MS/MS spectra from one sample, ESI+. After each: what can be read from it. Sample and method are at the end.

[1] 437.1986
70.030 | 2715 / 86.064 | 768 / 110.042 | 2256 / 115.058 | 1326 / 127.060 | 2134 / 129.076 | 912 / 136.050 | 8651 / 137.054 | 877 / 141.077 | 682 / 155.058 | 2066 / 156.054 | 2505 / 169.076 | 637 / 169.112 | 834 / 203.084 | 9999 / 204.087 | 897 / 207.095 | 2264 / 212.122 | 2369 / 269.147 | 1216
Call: Small ions: 141.077 C5H9N4O+, 136.050 C6H6N3O+. Observed at 0.6 min.

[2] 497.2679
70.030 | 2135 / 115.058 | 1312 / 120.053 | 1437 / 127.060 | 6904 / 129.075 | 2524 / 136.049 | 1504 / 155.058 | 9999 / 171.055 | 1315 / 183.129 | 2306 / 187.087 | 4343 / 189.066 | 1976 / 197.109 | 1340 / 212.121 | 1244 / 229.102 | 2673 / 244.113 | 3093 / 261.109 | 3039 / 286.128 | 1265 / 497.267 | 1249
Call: No annotation. Observed at 1.4 min.

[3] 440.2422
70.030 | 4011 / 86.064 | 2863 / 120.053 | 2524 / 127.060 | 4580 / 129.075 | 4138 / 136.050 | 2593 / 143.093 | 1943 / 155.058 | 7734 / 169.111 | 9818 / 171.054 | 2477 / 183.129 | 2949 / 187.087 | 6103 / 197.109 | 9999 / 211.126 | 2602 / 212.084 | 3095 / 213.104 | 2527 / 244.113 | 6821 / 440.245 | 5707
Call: Small ions: 136.050 C6H6N3O+. Observed at 1.9 min.

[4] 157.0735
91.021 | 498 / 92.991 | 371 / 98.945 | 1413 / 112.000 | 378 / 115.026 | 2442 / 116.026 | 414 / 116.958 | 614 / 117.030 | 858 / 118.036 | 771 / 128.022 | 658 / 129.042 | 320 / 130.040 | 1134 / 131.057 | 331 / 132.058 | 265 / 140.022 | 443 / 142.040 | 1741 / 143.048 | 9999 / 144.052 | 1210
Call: Precursor loses C3H6 to 115.026. Observed at 2.1 min.

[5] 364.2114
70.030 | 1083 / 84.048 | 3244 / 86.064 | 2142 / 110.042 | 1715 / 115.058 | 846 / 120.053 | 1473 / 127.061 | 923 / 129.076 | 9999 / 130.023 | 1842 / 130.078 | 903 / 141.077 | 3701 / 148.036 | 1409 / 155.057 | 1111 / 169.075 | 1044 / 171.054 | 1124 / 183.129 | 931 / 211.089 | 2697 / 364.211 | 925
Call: Small ions: 141.077 C5H9N4O+. Observed at 2.2 min.

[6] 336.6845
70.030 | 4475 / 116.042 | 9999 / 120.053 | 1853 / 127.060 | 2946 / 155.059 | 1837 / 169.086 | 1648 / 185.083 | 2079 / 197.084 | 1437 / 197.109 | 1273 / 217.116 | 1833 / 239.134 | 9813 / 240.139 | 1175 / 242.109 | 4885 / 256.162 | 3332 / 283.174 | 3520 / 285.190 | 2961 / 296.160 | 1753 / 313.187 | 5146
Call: Unknown. Observed at 2.7 min.

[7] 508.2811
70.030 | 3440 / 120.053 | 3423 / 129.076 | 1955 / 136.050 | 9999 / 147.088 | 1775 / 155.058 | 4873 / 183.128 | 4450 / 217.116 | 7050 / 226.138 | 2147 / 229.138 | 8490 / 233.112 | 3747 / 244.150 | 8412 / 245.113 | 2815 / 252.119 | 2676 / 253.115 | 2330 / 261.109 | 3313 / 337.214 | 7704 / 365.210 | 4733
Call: Small ions: 136.050 C6H6N3O+. Observed at 3.0 min.

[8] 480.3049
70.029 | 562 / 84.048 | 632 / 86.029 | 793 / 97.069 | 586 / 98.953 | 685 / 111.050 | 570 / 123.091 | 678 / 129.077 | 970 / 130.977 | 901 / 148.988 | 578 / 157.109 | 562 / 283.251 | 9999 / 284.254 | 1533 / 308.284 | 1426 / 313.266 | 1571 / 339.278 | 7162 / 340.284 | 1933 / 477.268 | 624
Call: Small ions: 123.091 C7H11N2+, 70.029 C3H4NO+. Observed at 5.1 min.

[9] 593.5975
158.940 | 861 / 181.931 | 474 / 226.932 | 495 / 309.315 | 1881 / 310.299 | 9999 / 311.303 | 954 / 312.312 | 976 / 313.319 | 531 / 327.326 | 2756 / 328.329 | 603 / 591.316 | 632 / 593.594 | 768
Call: Tentative formulas, best first: C38H77N2O2+ 0.34. Observed at 9.1 min.

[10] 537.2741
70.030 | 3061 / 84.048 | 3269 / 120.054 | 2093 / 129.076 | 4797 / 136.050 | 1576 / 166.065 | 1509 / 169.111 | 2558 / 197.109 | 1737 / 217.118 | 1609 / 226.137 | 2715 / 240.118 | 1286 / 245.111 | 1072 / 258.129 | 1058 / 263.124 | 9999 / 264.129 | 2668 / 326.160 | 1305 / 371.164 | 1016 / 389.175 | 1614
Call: Small ions: 136.050 C6H6N3O+. Observed at 9.4 min.

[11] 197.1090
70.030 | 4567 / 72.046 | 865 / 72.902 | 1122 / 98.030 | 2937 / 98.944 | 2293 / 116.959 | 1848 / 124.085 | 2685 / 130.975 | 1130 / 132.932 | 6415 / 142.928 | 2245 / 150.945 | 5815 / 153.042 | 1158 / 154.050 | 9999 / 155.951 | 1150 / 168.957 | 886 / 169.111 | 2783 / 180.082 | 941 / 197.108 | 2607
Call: Reads as inorganic or metal-containing ion. A better scan would help confirm this. Estimated probability 0.78. Observed at 9.7 min.

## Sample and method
Organism: Staphylococcus sp.
MS platform: impact HD
Medium: TSB
Material: culture extract of skin isolate
Setting: human skin isolate
Extract: SPE HLB, 100% MeOH elution
Title: Human Skin Microbiome Isolates
